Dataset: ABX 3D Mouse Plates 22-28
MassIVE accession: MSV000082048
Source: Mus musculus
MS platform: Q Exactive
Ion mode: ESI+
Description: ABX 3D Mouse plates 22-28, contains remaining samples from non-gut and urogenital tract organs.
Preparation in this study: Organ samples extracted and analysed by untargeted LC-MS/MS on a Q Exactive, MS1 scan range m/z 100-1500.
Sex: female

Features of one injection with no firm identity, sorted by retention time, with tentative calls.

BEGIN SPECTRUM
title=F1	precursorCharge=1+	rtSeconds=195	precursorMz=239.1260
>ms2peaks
84.960, 13
132.033, 3
182.986, 3
207.099, 70 C10H16NaO3+ (CH4O lost)
239.126, 100 precursor
END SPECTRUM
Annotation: Best ion formula, uncertain: C11H20NaO4+. This scan alone may not settle the call. Estimated probability 0.84.

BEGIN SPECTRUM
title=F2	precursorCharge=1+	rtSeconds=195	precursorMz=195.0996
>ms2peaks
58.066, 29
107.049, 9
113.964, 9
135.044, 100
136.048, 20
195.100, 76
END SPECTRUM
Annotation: Low-mass fragments fit 58.066 C3H8N+.

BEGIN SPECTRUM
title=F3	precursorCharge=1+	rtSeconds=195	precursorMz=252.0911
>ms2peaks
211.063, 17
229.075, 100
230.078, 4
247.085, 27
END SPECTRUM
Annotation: Reads as metal adduct ion. Estimated probability 0.65.

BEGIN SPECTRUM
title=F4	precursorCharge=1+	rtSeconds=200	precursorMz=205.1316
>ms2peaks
67.780, 6
69.507, 6
84.960, 44
125.435, 6
129.239, 6
135.588, 6
178.120, 90 C9H17NNaO+ (HCN lost)
186.705, 7
205.132, 100 precursor
END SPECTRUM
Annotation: Likely formula C10H18N2O ([M+Na]+, ion C10H18N2NaO+). This scan alone may not settle the call. Estimated probability 0.90.

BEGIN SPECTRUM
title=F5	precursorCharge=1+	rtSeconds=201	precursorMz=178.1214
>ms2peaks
57.031, 4
58.066, 12 C3H8N+ (C8H8O lost)
77.033, 4
88.022, 8
91.055, 26 C7H7+ (C4H9NO lost)
93.866, 4
103.129, 4
119.049, 57 C8H7O+ (C3H9N lost)
154.942, 7
155.975, 23
164.042, 5
172.953, 6
174.850, 5
178.123, 100 precursor
END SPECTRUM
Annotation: Likely formula C11H15NO ([M+H]+, ion C11H16NO+). Estimated probability 0.87.

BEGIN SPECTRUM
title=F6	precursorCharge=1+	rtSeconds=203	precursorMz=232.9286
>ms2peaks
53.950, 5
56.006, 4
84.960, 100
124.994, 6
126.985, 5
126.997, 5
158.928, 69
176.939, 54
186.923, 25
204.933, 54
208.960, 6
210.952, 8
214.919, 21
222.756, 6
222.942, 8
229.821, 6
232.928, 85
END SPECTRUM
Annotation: Reads as inorganic or metal-containing ion. Estimated probability 0.80.

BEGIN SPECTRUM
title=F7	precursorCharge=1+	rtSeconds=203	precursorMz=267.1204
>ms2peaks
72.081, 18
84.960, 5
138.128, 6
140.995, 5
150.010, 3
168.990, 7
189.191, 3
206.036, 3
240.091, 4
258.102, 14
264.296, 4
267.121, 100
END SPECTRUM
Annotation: Low-mass fragments fit 72.081 C4H10N+.

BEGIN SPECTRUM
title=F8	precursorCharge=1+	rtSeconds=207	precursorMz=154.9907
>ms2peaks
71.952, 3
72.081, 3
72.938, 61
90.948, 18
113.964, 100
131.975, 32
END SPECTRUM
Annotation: Reads as inorganic or metal-containing ion. Estimated probability 0.80.

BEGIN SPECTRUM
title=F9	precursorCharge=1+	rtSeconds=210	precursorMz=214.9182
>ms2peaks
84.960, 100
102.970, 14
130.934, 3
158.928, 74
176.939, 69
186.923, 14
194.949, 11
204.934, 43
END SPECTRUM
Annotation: Reads as inorganic or metal-containing ion. Estimated probability 0.80.

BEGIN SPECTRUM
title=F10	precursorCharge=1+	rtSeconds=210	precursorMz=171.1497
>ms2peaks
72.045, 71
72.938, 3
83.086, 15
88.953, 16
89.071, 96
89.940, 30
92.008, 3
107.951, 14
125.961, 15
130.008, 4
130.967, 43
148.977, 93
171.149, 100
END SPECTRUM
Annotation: Tentatively 3-Cyclohexyl-1,1-dimethylurea, CN(C)C(=O)NC1CCCCC1 (C9H18N2O, [M+H]+).

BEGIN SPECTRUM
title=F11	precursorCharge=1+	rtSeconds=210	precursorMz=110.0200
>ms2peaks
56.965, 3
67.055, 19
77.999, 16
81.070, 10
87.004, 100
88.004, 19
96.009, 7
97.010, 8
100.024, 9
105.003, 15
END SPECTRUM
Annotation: Probably not a sample metabolite as such: magnesium adduct ion, MgC2H4N3O+. Estimated probability 0.91.

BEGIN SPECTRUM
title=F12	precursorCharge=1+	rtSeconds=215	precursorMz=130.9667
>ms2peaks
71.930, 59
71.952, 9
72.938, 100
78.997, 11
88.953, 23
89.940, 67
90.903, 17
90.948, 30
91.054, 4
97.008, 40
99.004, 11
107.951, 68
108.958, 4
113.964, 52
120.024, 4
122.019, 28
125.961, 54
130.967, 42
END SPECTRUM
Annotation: Probably not a sample metabolite as such: iron adduct ion, FeC2H5NO2+. Estimated probability 0.97.

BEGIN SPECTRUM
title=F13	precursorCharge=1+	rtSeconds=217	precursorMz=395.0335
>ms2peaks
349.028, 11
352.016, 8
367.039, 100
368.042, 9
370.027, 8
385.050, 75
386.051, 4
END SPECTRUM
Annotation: Losses from the precursor: CO to 367.039, CH2O2 to 349.028.

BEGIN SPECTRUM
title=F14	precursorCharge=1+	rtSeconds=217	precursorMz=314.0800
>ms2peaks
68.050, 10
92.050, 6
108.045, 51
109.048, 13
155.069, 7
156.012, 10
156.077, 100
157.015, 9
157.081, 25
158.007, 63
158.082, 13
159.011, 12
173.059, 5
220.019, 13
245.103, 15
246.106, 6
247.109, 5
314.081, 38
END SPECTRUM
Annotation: Low-mass fragments fit 158.082 C7H12NO3+, 156.077 C6H10N3O2+, 108.045 C6H6NO+, 92.050 C6H6N+, 68.050 C4H6N+.

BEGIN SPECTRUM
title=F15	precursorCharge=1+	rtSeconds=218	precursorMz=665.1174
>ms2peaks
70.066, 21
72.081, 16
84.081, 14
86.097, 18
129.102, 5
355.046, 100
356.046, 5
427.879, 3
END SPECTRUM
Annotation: Low-mass fragments fit 86.097 C5H12N+, 84.081 C5H10N+, 72.081 C4H10N+, 70.066 C4H8N+.

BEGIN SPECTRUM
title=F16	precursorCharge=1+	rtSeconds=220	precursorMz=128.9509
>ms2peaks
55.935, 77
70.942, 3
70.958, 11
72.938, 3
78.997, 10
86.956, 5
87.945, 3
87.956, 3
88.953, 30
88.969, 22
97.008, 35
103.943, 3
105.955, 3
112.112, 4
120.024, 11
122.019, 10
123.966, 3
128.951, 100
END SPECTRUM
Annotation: Reads as inorganic or metal-containing ion. Estimated probability 0.80.

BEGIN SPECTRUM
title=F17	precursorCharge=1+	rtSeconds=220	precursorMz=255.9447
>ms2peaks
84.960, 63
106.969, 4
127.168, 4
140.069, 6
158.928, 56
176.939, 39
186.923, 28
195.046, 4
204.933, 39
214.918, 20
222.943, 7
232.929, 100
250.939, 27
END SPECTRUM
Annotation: Reads as inorganic or metal-containing ion. Estimated probability 0.80.

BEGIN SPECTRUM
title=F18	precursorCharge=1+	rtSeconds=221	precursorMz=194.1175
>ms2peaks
58.066, 19 C3H8N+ (C8H8O2 lost)
107.049, 4 C7H7O+ (C4H9NO lost)
135.044, 64 C8H7O2+ (C3H9N lost)
136.048, 2
194.118, 100 precursor
END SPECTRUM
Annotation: Tentatively (4-carboxyphenyl)methyl-trimethylazanium, C[N+](C)(C)Cc1ccc(C(=O)O)cc1 (C11H16NO2, [M]+). Estimated probability 0.58.
Ranked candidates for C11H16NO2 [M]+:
  (4-carboxyphenyl)methyl-trimethylazanium, C[N+](C)(C)Cc1ccc(C(=O)O)cc1 (0.58)
  (3-carboxyphenyl)methyl-trimethylazanium, C[N+](C)(C)Cc1cccc(C(=O)O)c1 (0.06)
  other (0.36)

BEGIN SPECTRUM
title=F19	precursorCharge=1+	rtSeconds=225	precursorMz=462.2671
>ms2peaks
81.070, 10 C6H9+
126.022, 100 C2H8NO3S+
133.102, 9 C10H13+
145.101, 13 C11H13+
147.117, 18 C11H15+
159.117, 34 C12H15+
161.133, 32 C12H17+
173.133, 12 C13H17+
175.149, 11 C13H19+
185.133, 15 C14H17+
199.148, 26 C15H19+
208.064, 19 C7H14NO4S+
209.134, 9 C16H17+
213.164, 16 C16H21+
227.144, 9 C16H19O+
319.243, 27 C24H31+ (C2H9NO4S lost)
337.253, 33 C24H33O+ (C2H7NO3S lost)
462.268, 42 precursor
END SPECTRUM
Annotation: Best ion formula, uncertain: C26H40NO4S+. Estimated probability 0.64.

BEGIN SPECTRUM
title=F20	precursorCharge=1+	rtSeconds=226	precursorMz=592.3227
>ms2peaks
76.934, 3
84.081, 4 C5H10N+
86.097, 31 C5H12N+
104.107, 100 C5H14NO+
105.111, 4
110.072, 3
129.103, 5
146.982, 4
184.072, 4
197.196, 4
333.239, 4
409.257, 16 C21H38NaO6+ (C5H14NO4P lost)
533.249, 17 C23H43NaO10P+ (C3H9N lost)
END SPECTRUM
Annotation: Best ion formula, uncertain: C26H52NNaO10P+. Likely class: Glycerophospholipids. Estimated probability 0.69.

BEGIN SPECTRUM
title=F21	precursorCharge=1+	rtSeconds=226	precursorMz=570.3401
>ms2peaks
70.066, 3
86.097, 20 C5H12N+
104.107, 92 C5H14NO+
125.000, 4 C2H6O4P+
147.045, 4
184.074, 100 C5H15NO4P+
382.993, 4
412.210, 6 C17H35NO8P+ (C9H18O2 lost)
525.170, 4
END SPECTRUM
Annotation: A weak lead: LPC 18:1;O3, C26H52NO10P, [M+H]+. Estimated probability 0.95.

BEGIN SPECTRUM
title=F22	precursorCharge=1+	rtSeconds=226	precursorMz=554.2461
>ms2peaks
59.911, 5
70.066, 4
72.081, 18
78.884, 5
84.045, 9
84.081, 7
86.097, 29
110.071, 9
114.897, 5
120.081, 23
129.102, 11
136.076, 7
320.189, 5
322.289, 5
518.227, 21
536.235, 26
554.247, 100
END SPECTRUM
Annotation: Losses from the precursor: H2O to 536.235. Low-mass fragments fit 136.076 C8H10NO+, 129.102 C6H13N2O+, 120.081 C8H10N+, 110.071 C5H8N3+, 86.097 C5H12N+, 84.081 C5H10N+, 84.045 C4H6NO+, 72.081 C4H10N+, 70.066 C4H8N+. Formula candidates: C24H36N5O10+ (83% of fragment height).

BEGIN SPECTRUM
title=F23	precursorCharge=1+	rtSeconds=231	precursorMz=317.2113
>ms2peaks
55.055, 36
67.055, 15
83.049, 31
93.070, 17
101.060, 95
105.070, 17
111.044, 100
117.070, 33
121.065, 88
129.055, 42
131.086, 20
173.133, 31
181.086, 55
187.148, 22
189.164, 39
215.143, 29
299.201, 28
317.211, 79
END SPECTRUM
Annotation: Losses from the precursor: H2O to 299.201. Low-mass fragments fit 173.133 C13H17+, 131.086 C10H11+, 129.055 C6H9O3+, 121.065 C8H9O+, 117.070 C9H9+, 111.044 C6H7O2+, 105.070 C8H9+, 101.060 C5H9O2+, 93.070 C7H9+, 83.049 C5H7O+, 67.055 C5H7+, 55.055 C4H7+.

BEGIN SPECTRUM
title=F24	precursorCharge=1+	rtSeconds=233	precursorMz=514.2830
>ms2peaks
104.107, 7 C5H14NO+
126.022, 67 C2H8NO3S+
199.148, 7 C15H19+
200.871, 7
209.133, 13 C16H17+
223.149, 10 C17H19+
227.144, 28 C16H19O+
234.207, 7 C12H28NO3+
235.149, 16 C18H19+
238.744, 7
253.160, 16 C18H21O+
317.227, 15 C24H29+ (C2H15NO7S lost)
335.237, 100 C24H31O+ (C2H13NO6S lost)
353.248, 16 C24H33O2+ (C2H11NO5S lost)
375.157, 15
378.175, 8
433.164, 9
478.262, 16 C26H40NO5S+ (2 H2O lost)
END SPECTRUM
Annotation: Tentatively 7-oxo-taurodeoxycholate, CC(CCC(=O)NCCS(=O)(=O)O)C1CCC2C3C(=O)CC4CC(O)CCC4(C)C3CC(O)C12C (C26H43NO7S, [M+H]+). Estimated probability 0.50.
Ranked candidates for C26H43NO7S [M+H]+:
  7-oxo-taurodeoxycholate, CC(CCC(=O)NCCS(=O)(=O)O)C1CCC2C3C(=O)CC4CC(O)CCC4(C)C3CC(O)C12C (0.50)
  other (0.50)

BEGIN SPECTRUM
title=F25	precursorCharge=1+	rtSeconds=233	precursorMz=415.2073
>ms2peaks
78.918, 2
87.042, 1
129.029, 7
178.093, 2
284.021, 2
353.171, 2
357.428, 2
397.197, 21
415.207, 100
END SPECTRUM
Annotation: Losses from the precursor: H2O to 397.197. Formula candidates: C19H31N2O8+ (58% of fragment height). If right, neutral C19H30N2O8, [M+H]+. Assuming C19H31N2O8+: fragment formulas: 397.197 C19H29N2O7+, 353.171 C17H25N2O6+, 129.029 C4H5N2O3+.
